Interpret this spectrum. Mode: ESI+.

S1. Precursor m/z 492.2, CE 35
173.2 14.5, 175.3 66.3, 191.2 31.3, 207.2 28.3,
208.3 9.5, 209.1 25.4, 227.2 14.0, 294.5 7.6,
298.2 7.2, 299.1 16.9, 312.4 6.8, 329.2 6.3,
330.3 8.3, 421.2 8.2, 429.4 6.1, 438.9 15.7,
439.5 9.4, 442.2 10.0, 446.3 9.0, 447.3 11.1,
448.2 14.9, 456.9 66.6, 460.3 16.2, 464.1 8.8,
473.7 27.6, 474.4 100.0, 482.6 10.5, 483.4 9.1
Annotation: Tentative composition C22H38NO11+. This spectrum alone may not be enough to confirm it. It comes off at 21.0 min.

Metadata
Listed for the study as a whole: Medicago truncatula, blank sample
Acquired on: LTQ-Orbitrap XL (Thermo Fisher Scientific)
Sample: organism: Medicago truncatula; tissue: shoot; cultivar: Jemalong A17
Study: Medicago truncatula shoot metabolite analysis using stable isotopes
